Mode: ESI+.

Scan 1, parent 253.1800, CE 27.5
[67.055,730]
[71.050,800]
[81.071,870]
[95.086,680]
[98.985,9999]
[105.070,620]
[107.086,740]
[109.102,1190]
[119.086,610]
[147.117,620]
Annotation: Composition C15H25O3+; not identified further. Some main peaks are unassigned, so the spectrum may be mixed.

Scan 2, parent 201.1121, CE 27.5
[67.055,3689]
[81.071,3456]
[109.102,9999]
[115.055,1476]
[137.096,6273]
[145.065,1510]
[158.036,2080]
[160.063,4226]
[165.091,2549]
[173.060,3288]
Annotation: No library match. No formula scored well. Neutral losses: 2 H2O to 165.091, CH2O2 + H2O to 137.096. Small ions: 137.096 C9H13O+, 109.102 C8H13+.

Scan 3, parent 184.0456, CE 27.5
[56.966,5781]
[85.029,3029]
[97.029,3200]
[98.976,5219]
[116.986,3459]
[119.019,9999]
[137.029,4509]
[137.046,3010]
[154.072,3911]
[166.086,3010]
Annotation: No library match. No formula scored well. Small ions: 137.046 C5H5N4O+.

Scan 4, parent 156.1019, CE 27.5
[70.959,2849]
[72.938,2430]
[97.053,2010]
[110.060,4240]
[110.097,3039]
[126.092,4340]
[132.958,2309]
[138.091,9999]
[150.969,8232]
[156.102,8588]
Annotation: C8H14NO2+; most likely C8H13NO2 as [M+H]+. No structure assigned. (p = 0.89).
Fragment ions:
156.102: C8H14NO2+ precursor
138.091: C8H12NO+ (loss of H2O)
126.092: C7H12NO+ (loss of CH2O)
110.097: C7H12N+ (loss of CH2O2)
110.060: C6H8NO+ (loss of C2H6O)

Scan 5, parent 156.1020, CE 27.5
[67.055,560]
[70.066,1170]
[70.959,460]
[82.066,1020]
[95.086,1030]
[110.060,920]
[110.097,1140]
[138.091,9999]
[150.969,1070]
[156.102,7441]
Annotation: C8H14NO2+; most likely C8H13NO2 as [M+H]+. No structure assigned. (p = 0.80).
Fragment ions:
156.102: C8H14NO2+ precursor
138.091: C8H12NO+ (loss of H2O)
110.097: C7H12N+ (loss of CH2O2)
110.060: C6H8NO+ (loss of C2H6O)
95.086: C7H11+ (loss of CH3NO2)
82.066: C5H8N+ (loss of C3H6O2)
70.066: C4H8N+ (loss of C4H6O2)
67.055: C5H7+ (loss of C3H7NO2)

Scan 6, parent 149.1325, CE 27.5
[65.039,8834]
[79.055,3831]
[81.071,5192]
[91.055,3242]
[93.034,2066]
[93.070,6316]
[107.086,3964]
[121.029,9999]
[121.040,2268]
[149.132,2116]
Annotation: Composition C11H17+; not identified further. (p = 1.00).
Fragment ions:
149.132: C11H17+ precursor
107.086: C8H11+ (loss of C3H6)
93.070: C7H9+ (loss of C4H8)
91.055: C7H7+ (loss of C4H10)
81.071: C6H9+ (loss of C5H8)
79.055: C6H7+ (loss of C5H10)
65.039: C5H5+ (loss of C6H12)

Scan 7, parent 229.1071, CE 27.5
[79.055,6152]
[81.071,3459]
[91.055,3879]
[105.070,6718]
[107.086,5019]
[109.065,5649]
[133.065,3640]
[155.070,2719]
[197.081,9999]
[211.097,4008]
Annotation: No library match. No formula scored well. Neutral losses: H2O to 211.097, CH4O to 197.081. Small ions: 155.070 C8H11O3+, 109.065 C7H9O+, 107.086 C8H11+, 105.070 C8H9+, 91.055 C7H7+.

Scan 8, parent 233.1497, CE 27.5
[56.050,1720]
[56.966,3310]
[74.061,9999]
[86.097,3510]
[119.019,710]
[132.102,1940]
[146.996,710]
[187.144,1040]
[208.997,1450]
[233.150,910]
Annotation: C10H21N2O4+; most likely C10H20N2O4 as [M+H]+. No structure assigned. (p = 0.92).
Fragment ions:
233.150: C10H21N2O4+ precursor
187.144: C9H19N2O2+ (loss of CH2O2)
132.102: C6H14NO2+
86.097: C5H12N+
74.061: C3H8NO+
56.050: C3H6N+
Structure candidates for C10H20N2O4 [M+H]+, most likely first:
Threonylleucine, CC(C)CC(NC(=O)C(N)C(C)O)C(=O)O (0.30)
Thr-Ile, CCC(C)C(NC(=O)C(N)C(C)O)C(=O)O (0.10)
something else (0.60)

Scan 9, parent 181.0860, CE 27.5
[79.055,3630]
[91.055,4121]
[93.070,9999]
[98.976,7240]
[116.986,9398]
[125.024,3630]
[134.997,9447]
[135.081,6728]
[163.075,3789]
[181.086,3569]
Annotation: C10H13O3+; most likely C10H12O3 as [M+H]+. No structure assigned. (p = 0.79).
Fragment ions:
181.086: C10H13O3+ precursor
163.075: C10H11O2+ (loss of H2O)
135.081: C9H11O+ (loss of CH2O2)
125.024: C6H5O3+ (loss of C4H8)
93.070: C7H9+ (loss of C3H4O3)
91.055: C7H7+ (loss of C3H6O3)
79.055: C6H7+

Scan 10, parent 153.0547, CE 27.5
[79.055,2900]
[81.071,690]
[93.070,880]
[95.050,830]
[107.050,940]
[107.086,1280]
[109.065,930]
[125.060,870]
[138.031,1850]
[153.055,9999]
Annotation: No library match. No formula scored well. Neutral losses: CO to 125.060, CO2 to 109.065, CH2O2 to 107.050, C2H2O3 to 79.055. Small ions: 125.060 C7H9O2+, 109.065 C7H9O+, 107.050 C7H7O+, 95.050 C6H7O+, 93.070 C7H9+, 81.071 C6H9+.

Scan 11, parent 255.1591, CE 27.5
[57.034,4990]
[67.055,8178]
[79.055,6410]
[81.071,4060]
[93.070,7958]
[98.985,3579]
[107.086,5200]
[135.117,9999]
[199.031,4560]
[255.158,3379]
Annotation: C14H23O4+; most likely C14H22O4 as [M+H]+. No structure assigned. (p = 0.71).
Fragment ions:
255.158: C14H23O4+ precursor
135.117: C10H15+
107.086: C8H11+
93.070: C7H9+
81.071: C6H9+
79.055: C6H7+
67.055: C5H7+
57.034: C3H5O+

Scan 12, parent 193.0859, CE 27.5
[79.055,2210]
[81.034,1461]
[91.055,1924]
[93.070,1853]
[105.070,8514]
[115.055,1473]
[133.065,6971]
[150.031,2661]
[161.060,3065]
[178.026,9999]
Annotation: Composition C11H13O3+; not identified further. (p = 1.00).
Fragment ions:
161.060: C10H9O2+ (loss of CH4O)
150.031: C8H6O3+•
133.065: C9H9O+ (loss of C2H4O2)
115.055: C9H7+ (loss of C2H6O3)
105.070: C8H9+ (loss of C3H4O3)
93.070: C7H9+
91.055: C7H7+
81.034: C5H5O+
79.055: C6H7+

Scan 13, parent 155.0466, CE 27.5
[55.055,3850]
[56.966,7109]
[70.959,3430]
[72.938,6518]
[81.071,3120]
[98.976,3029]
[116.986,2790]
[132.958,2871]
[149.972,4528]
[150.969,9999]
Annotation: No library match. No formula scored well.

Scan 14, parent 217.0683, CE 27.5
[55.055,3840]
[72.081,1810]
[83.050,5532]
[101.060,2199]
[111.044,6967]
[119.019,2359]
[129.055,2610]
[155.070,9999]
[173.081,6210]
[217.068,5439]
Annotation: Tentative composition C7H14NaO6+. This spectrum alone may not be enough to confirm it.

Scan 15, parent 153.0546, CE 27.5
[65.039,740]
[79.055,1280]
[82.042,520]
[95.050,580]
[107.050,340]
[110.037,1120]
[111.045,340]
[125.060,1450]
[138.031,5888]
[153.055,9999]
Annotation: C8H9O3+; most likely C8H8O3 as [M+H]+. No structure assigned. (p = 0.83).
Fragment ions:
153.055: C8H9O3+ precursor
138.031: C7H6O3+•
125.060: C7H9O2+ (loss of CO)
111.045: C6H7O2+ (loss of C2H2O)
110.037: C6H6O2+•
107.050: C7H7O+ (loss of CH2O2)
95.050: C6H7O+ (loss of C2H2O2)
79.055: C6H7+ (loss of C2H2O3)
65.039: C5H5+ (loss of C3H4O3)
Structure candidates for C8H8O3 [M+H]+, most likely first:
3-Methoxytropolone, COc1ccccc(O)c1=O (0.18)
something else (0.82)

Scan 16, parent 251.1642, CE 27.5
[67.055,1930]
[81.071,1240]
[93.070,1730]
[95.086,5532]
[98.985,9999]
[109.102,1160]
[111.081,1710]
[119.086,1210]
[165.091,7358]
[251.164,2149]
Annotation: Composition C15H23O3+; not identified further. (p = 1.00).
Fragment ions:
251.164: C15H23O3+ precursor
165.091: C10H13O2+ (loss of C5H10O)
119.086: C9H11+
111.081: C7H11O+
109.102: C8H13+
95.086: C7H11+
93.070: C7H9+
81.071: C6H9+
67.055: C5H7+

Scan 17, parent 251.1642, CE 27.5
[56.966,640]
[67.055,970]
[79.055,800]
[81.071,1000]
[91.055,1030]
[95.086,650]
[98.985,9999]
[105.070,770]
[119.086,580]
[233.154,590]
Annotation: Composition C15H23O3+; not identified further. Some main peaks are unassigned, so the spectrum may be mixed.

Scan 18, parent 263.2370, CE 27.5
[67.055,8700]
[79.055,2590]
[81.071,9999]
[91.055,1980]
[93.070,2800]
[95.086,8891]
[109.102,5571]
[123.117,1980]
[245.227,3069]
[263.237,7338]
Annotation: Composition C18H31O+; not identified further. Class: Fatty Acyls. (p = 1.00).
Fragment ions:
263.237: C18H31O+ precursor
245.227: C18H29+ (loss of H2O)
123.117: C9H15+
109.102: C8H13+
95.086: C7H11+
93.070: C7H9+
91.055: C7H7+
81.071: C6H9+
79.055: C6H7+
67.055: C5H7+

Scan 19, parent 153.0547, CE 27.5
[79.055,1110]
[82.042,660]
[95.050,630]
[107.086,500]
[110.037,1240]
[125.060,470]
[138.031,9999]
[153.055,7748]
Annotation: C8H9O3+; most likely C8H8O3 as [M+H]+. No structure assigned. (p = 0.83).
Fragment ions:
153.055: C8H9O3+ precursor
138.031: C7H6O3+•
125.060: C7H9O2+ (loss of CO)
110.037: C6H6O2+•
95.050: C6H7O+ (loss of C2H2O2)
79.055: C6H7+ (loss of C2H2O3)
Structure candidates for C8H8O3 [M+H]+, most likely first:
3-Methoxytropolone, COc1ccccc(O)c1=O (0.18)
something else (0.82)

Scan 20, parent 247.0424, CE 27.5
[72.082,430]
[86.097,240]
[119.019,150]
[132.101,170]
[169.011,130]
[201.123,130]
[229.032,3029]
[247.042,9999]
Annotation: Tentative composition C7H12NaO8+. This spectrum alone may not be enough to confirm it. (p = 0.61).
Fragment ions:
247.042: C7H12NaO8+ precursor
229.032: C7H10NaO7+ (loss of H2O)
169.011: C5H6NaO5+ (loss of C2H6O3)

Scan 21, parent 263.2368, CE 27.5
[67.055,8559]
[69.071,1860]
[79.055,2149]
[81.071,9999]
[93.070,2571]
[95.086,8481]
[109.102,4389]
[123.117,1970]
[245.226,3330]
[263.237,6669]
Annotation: Composition C18H31O+; not identified further. Class: Fatty Acyls. (p = 1.00).
Fragment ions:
263.237: C18H31O+ precursor
245.226: C18H29+ (loss of H2O)
123.117: C9H15+
109.102: C8H13+
95.086: C7H11+
93.070: C7H9+
81.071: C6H9+
79.055: C6H7+
69.071: C5H9+
67.055: C5H7+

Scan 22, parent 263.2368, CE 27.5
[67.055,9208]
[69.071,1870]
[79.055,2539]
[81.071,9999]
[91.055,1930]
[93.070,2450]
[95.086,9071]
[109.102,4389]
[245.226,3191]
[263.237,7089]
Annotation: Composition C18H31O+; not identified further. (p = 1.00).
Fragment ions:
263.237: C18H31O+ precursor
245.226: C18H29+ (loss of H2O)
109.102: C8H13+
95.086: C7H11+
93.070: C7H9+
91.055: C7H7+
81.071: C6H9+
79.055: C6H7+
69.071: C5H9+
67.055: C5H7+

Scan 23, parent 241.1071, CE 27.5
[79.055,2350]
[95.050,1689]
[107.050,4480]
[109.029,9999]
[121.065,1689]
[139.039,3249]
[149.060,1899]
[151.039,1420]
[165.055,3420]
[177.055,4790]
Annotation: C12H17O5+; most likely C12H16O5 as [M+H]+. No structure assigned. (p = 0.86).
Fragment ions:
177.055: C10H9O3+ (loss of C2H8O2)
165.055: C9H9O3+ (loss of C3H8O2)
151.039: C8H7O3+ (loss of C4H10O2)
149.060: C9H9O2+ (loss of C3H8O3)
139.039: C7H7O3+
121.065: C8H9O+
109.029: C6H5O2+
107.050: C7H7O+
95.050: C6H7O+
79.055: C6H7+
Structure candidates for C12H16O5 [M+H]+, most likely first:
COC(=O)C1=COC(OC)C2C(C)C(=O)CC12 (0.11)
COC(=O)C1=COC(C)C(C=O)C1CC(C)=O (0.06)
COC(=O)C1=COC(OC)C2C(C=O)CCC12 (0.04)
something else (0.79)

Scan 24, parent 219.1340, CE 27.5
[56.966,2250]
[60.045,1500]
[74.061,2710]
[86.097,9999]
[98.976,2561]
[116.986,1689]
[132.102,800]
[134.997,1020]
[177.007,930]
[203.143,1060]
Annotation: C9H19N2O4+; most likely C9H18N2O4 as [M+H]+. No structure assigned. (p = 0.84).
Fragment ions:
132.102: C6H14NO2+ (loss of C3H5NO2)
86.097: C5H12N+
74.061: C3H8NO+
60.045: C2H6NO+

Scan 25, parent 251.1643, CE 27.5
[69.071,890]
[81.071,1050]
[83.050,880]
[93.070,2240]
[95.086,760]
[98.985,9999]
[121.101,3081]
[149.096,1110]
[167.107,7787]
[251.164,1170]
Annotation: C15H23O3+; most likely C15H22O3 as [M+H]+. No structure assigned. (p = 0.79).
Fragment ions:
251.164: C15H23O3+ precursor
167.107: C10H15O2+ (loss of C5H8O)
149.096: C10H13O+
121.101: C9H13+
95.086: C7H11+
93.070: C7H9+
83.050: C5H7O+
81.071: C6H9+
69.071: C5H9+

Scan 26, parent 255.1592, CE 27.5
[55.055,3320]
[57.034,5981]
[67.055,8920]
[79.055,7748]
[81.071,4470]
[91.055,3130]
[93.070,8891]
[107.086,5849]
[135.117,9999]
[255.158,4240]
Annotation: C14H23O4+; most likely C14H22O4 as [M+H]+. No structure assigned. (p = 0.72).
Fragment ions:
255.158: C14H23O4+ precursor
135.117: C10H15+
107.086: C8H11+
93.070: C7H9+
91.055: C7H7+
81.071: C6H9+
79.055: C6H7+
67.055: C5H7+
57.034: C3H5O+
55.055: C4H7+

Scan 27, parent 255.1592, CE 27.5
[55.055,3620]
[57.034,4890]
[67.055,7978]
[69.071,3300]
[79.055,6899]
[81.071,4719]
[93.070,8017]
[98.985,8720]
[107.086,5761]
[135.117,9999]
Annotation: C14H23O4+; most likely C14H22O4 as [M+H]+. No structure assigned. (p = 0.72).
Fragment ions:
135.117: C10H15+
107.086: C8H11+
93.070: C7H9+
81.071: C6H9+
79.055: C6H7+
69.071: C5H9+
67.055: C5H7+
57.034: C3H5O+
55.055: C4H7+

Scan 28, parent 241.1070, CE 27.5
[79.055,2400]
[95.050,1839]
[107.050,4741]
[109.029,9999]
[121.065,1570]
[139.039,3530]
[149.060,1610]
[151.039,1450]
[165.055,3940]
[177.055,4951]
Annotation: C12H17O5+; most likely C12H16O5 as [M+H]+. No structure assigned. (p = 0.86).
Fragment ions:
177.055: C10H9O3+ (loss of C2H8O2)
165.055: C9H9O3+ (loss of C3H8O2)
151.039: C8H7O3+ (loss of C4H10O2)
149.060: C9H9O2+ (loss of C3H8O3)
139.039: C7H7O3+
121.065: C8H9O+
109.029: C6H5O2+
107.050: C7H7O+
95.050: C6H7O+
79.055: C6H7+
Structure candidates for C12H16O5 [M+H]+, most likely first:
COC(=O)C1=COC(OC)C2C(C)C(=O)CC12 (0.11)
COC(=O)C1=COC(C)C(C=O)C1CC(C)=O (0.06)
COC(=O)C1=COC(OC)C2C(C=O)CCC12 (0.04)
something else (0.79)

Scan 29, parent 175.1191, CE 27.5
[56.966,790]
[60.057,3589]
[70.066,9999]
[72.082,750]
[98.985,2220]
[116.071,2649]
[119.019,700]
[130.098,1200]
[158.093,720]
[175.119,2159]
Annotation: Likely Arginine, NC(N)=NCCCC(N)C(=O)O (C6H14N4O2, [M+H]+). (p = 0.84).
Fragment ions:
175.119: C6H15N4O2+ precursor
158.093: C6H12N3O2+ (loss of NH3)
130.098: C5H12N3O+ (loss of CH3NO)
116.071: C5H10NO2+ from *CCCC(N)C(=O)O
72.082: C4H10N+
70.066: C4H8N+
Structure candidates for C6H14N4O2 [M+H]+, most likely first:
Arginine, NC(N)=NCCCC(N)C(=O)O (0.84)
something else (0.16)

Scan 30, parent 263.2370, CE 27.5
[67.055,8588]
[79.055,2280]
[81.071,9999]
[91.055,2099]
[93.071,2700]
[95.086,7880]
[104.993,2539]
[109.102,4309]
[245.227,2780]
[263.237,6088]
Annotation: Composition C18H31O+; not identified further. (p = 1.00).
Fragment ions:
263.237: C18H31O+ precursor
245.227: C18H29+ (loss of H2O)
109.102: C8H13+
95.086: C7H11+
93.071: C7H9+
91.055: C7H7+
81.071: C6H9+
79.055: C6H7+
67.055: C5H7+

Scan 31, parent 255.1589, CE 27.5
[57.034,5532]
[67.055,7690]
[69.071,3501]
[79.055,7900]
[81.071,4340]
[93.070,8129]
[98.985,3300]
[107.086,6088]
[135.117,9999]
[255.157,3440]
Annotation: C14H23O4+; most likely C14H22O4 as [M+H]+. No structure assigned. (p = 0.72).
Fragment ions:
255.157: C14H23O4+ precursor
135.117: C10H15+
107.086: C8H11+
93.070: C7H9+
81.071: C6H9+
79.055: C6H7+
69.071: C5H9+
67.055: C5H7+
57.034: C3H5O+

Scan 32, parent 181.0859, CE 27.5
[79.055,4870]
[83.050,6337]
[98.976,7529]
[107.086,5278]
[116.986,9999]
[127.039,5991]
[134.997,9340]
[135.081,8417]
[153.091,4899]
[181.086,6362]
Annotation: C10H13O3+; most likely C10H12O3 as [M+H]+. No structure assigned. (p = 0.80).
Fragment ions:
181.086: C10H13O3+ precursor
153.091: C9H13O2+ (loss of CO)
135.081: C9H11O+ (loss of CH2O2)
127.039: C6H7O3+ (loss of C4H6)
107.086: C8H11+ (loss of C2H2O3)
83.050: C5H7O+ (loss of C5H6O2)
79.055: C6H7+

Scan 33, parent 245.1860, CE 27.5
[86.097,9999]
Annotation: [M+H]+ of C12H24N2O3; a weak lead is Leucylleucine, CC(C)CC(N)C(=O)NC(CC(C)C)C(=O)O or something close to it. (p = 0.53).
Fragment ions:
86.097: C5H12N+
Structure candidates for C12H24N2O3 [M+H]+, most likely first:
Leucylleucine, CC(C)CC(N)C(=O)NC(CC(C)C)C(=O)O (0.53)
H-Leu-Ile-OH, CCC(C)C(NC(=O)C(N)CC(C)C)C(=O)O (0.07)
H-Ile-Leu-OH, CCC(C)C(N)C(=O)NC(CC(C)C)C(=O)O (0.04)
something else (0.36)

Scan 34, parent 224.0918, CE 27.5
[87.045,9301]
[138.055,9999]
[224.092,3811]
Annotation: C11H14NO4+; most likely C11H13NO4 as [M+H]+. No structure assigned. (p = 0.85).
Fragment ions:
224.092: C11H14NO4+ precursor
138.055: C7H8NO2+ (loss of C4H6O2)
87.045: C4H7O2+

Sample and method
Organism listed for the study: Hydrangea macrophylla
Instrument: Q Exactive
Dataset: Reference metabolome of Hydrangea macrophylla, several tissues, redundant spectra removed
